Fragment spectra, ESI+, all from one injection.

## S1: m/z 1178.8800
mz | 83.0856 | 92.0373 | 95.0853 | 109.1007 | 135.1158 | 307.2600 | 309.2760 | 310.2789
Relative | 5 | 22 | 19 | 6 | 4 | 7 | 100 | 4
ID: Fragments with one fitting formula: 109.1007 C8H13+, 95.0853 C7H11+, 83.0856 C6H11+. It comes off at 1287 s.

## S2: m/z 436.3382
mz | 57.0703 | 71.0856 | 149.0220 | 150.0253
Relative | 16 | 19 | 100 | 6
ion | C4H9+ | C5H11+ | C8H5O3+ | -
ID: Ion C26H46NO4+, likely [M+NH4]+ of C26H42O4; structure open. Class: Benzene and substituted derivatives. It comes off at 1289 s.
Structure candidates for C26H42O4 [M+NH4]+, most likely first: 0.11 Dinonyl phthalate, CCCCCCCCCOC(=O)c1ccccc1C(=O)OCCCCCCCCC; 0.05 Octyl decyl phthalate, CCCCCCCCCCOC(=O)c1ccccc1C(=O)OCCCCCCCC; 0.04 1-O-heptyl 2-O-undecyl benzene-1,2-dicarboxylate, CCCCCCCCCCCOC(=O)c1ccccc1C(=O)OCCCCCCC; 0.03 bis(2-ethylheptyl) benzene-1,2-dicarboxylate, CCCCCC(CC)COC(=O)c1ccccc1C(=O)OCC(CC)CCCCC; 0.77 not listed

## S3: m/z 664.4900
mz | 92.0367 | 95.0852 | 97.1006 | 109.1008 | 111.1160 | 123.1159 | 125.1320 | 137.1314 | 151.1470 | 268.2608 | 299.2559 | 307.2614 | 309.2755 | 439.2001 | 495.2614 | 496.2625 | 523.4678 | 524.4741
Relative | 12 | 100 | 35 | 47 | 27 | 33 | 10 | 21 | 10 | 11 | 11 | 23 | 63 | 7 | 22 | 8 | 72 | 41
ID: Fragments with one fitting formula: 151.1470 C11H19+, 137.1314 C10H17+, 125.1320 C9H17+, 123.1159 C9H15+, 111.1160 C8H15+, 109.1008 C8H13+, 97.1006 C7H13+, 95.0852 C7H11+. It comes off at 1285 s.

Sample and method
Organism: Theonella swinhoei
MS platform: Q Exactive
Study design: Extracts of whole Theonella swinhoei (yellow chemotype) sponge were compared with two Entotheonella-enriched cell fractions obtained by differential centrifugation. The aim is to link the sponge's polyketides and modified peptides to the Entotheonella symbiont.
Strain: yellow chemotype
Project: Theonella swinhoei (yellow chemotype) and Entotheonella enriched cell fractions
